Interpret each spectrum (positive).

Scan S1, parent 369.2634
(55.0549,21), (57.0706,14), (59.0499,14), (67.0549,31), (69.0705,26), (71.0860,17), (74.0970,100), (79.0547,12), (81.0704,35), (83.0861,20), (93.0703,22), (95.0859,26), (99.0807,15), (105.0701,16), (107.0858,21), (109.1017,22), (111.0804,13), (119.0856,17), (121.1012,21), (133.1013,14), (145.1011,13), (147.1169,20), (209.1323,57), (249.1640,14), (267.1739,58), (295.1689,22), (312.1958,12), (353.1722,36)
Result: Ion C21H37O5+, likely [M+H]+ of C21H36O5; structure open. Observed at 5.0 min.

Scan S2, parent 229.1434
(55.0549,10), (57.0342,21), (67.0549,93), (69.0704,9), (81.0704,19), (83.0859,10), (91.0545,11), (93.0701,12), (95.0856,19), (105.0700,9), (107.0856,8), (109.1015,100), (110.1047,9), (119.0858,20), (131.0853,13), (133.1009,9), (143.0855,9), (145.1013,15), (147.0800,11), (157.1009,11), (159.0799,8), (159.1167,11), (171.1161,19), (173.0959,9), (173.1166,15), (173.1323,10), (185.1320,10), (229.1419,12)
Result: Precursor loses C6H10O4 to 83.0859. Ion C12H21O4+, likely [M+H]+ of C12H20O4; structure open. Observed at 5.1 min.

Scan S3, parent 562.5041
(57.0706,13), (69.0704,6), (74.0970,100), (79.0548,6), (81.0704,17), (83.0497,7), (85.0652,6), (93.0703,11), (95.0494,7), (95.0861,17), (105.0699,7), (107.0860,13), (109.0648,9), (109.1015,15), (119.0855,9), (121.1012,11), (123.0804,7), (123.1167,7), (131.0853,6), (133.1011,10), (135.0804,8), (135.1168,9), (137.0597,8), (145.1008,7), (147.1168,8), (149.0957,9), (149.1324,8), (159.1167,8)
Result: By mass alone: 109.1015 C8H13+, 107.0860 C8H11+, 93.0703 C7H9+, 81.0704 C6H9+, 74.0970 C4H12N+. Ranked ion formulas (unconfirmed): C32H68NO6+, score 0.74. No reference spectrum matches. Observed at 5.0 min.

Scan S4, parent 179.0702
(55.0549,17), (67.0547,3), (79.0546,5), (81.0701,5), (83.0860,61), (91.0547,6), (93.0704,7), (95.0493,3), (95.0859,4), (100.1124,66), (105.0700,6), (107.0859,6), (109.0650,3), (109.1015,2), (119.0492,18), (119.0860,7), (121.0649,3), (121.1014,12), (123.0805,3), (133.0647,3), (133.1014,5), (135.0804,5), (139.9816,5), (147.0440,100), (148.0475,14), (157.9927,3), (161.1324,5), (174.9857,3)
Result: Precursor loses CH4O to 147.0440, C2H4O2 to 119.0492. Peaks explained: 147.0440 C9H7O2+, 119.0492 C8H7O+, 93.0704 C7H9+, 55.0549 C4H7+. Ion C10H11O3+, likely [M+H]+ of C10H10O3; structure open. Observed at 5.1 min.

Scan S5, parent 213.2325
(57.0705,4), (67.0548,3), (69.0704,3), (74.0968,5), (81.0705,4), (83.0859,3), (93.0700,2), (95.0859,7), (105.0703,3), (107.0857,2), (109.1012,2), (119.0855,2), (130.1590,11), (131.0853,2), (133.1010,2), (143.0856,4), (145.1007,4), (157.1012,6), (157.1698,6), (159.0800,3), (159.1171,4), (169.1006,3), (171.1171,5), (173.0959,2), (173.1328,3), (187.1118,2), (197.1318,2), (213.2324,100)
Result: Precursor loses C4H8 to 157.1698. By mass alone: 157.1698 C9H21N2+, 130.1590 C8H20N+, 83.0859 C6H11+, 74.0968 C4H12N+. Formula: undetermined. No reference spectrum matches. Observed at 5.0 min.

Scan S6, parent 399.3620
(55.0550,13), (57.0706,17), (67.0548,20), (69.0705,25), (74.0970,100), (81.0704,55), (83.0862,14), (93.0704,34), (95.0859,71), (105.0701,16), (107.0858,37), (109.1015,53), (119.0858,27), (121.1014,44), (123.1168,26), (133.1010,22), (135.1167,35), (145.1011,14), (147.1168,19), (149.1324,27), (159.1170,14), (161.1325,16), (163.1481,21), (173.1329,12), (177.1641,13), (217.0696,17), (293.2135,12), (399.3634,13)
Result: Ion C28H47O+, likely [M+H]+ of C28H46O; structure open. Observed at 5.0 min.

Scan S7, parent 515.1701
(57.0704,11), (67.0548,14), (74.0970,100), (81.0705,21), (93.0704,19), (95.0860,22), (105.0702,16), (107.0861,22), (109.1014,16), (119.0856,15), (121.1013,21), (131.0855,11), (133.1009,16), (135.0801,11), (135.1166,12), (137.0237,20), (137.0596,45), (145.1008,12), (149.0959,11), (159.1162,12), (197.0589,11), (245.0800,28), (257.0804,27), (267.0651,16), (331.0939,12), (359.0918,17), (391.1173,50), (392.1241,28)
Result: By mass alone: 109.1014 C8H13+, 107.0861 C8H11+, 105.0702 C8H9+, 95.0860 C7H11+, 93.0704 C7H9+. Formula: undetermined. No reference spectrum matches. Observed at 5.1 min.

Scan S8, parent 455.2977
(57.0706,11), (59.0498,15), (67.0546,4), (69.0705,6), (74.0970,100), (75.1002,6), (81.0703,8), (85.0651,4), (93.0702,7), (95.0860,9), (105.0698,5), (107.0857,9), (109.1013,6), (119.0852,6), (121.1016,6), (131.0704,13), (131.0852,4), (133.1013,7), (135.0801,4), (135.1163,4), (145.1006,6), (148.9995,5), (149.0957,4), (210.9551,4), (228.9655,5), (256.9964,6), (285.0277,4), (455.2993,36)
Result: By mass alone: 131.0704 C6H11O3+, 107.0857 C8H11+, 95.0860 C7H11+, 93.0702 C7H9+, 81.0703 C6H9+. Formula: undetermined. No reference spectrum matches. Observed at 5.0 min.

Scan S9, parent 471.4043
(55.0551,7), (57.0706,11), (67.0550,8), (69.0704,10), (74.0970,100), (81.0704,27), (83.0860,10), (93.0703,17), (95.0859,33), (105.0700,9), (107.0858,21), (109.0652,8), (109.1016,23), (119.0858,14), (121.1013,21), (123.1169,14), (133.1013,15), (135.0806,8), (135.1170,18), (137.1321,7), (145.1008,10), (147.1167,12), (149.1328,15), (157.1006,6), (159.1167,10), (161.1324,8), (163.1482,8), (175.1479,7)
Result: By mass alone: 149.1328 C11H17+, 109.1016 C8H13+, 107.0858 C8H11+, 95.0859 C7H11+, 93.0703 C7H9+. Formula: undetermined. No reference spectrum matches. Observed at 5.0 min.

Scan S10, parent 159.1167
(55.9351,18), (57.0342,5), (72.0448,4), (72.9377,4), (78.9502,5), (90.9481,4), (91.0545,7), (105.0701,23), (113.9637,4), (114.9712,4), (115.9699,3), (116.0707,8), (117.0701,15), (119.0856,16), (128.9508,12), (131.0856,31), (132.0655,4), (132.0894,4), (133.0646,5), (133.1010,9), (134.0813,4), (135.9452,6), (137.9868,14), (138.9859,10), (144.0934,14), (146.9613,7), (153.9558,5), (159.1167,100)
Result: Precursor loses C3H6 to 117.0701, C5H8 to 91.0545. Fragment formulas: 119.0856 C9H11+, 105.0701 C8H9+. Ion formula C12H15+; adduct and structure open. Observed at 5.0 min.

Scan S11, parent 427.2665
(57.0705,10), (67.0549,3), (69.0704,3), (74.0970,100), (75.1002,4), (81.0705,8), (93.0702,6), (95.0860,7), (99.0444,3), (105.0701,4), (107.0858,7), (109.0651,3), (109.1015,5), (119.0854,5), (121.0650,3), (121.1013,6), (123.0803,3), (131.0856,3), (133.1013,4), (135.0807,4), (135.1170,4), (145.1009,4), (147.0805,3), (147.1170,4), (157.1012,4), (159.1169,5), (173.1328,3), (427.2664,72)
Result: By mass alone: 119.0854 C9H11+, 107.0858 C8H11+, 95.0860 C7H11+, 93.0702 C7H9+. Formula: undetermined. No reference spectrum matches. Observed at 5.0 min.

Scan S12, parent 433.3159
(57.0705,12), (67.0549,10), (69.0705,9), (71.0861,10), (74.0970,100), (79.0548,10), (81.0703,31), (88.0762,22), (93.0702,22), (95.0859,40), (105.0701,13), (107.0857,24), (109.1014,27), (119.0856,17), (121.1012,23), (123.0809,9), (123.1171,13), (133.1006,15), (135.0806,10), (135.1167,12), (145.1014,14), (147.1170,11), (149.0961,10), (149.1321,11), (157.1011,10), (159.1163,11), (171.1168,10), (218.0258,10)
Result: By mass alone: 109.1014 C8H13+, 107.0857 C8H11+, 95.0859 C7H11+, 81.0703 C6H9+, 74.0970 C4H12N+. Formula: undetermined. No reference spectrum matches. Observed at 5.0 min.

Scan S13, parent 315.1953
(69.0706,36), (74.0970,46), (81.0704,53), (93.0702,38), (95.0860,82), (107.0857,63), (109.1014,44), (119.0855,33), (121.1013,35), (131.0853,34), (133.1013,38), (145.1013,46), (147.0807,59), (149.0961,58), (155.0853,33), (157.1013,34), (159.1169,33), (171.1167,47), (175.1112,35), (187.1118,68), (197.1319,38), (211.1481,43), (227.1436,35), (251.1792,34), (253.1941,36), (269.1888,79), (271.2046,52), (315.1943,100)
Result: Precursor loses CH2O2 + H2O to 251.1792. By mass alone: 171.1167 C13H15+, 149.0961 C10H13O+, 109.1014 C8H13+, 107.0857 C8H11+, 95.0860 C7H11+. Formula: undetermined. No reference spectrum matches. Observed at 5.0 min.

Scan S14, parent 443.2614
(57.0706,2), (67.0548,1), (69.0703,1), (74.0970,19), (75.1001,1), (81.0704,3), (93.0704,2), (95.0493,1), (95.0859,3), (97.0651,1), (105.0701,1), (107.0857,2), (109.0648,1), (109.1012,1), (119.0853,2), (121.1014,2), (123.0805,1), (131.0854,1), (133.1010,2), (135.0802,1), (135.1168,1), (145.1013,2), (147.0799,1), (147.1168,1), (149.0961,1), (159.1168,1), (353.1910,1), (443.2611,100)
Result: By mass alone: 119.0853 C9H11+, 107.0857 C8H11+, 95.0859 C7H11+, 93.0704 C7H9+, 81.0704 C6H9+. Formula: undetermined. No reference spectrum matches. Observed at 5.0 min.

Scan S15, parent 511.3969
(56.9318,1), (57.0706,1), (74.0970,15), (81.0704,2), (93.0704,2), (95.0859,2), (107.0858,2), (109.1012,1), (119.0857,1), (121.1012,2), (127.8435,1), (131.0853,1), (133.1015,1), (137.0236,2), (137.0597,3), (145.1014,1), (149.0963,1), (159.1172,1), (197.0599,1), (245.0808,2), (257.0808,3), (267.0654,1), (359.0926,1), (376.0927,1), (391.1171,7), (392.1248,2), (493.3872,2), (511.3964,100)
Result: Precursor loses H2O to 493.3872. By mass alone: 119.0857 C9H11+, 107.0858 C8H11+, 95.0859 C7H11+, 81.0704 C6H9+, 74.0970 C4H12N+. Formula: undetermined. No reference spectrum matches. Observed at 5.0 min.

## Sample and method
Source given for the study: environmental samples
Instrument: Q Exactive HF
Preparation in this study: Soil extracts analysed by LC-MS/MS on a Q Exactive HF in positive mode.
Material: forest soil
Method: positive mode LC-MS/MS, Q Exactive HF
Setting: forest
Study: Tuebingen Forest Soil Meta-Metabolome
Accession: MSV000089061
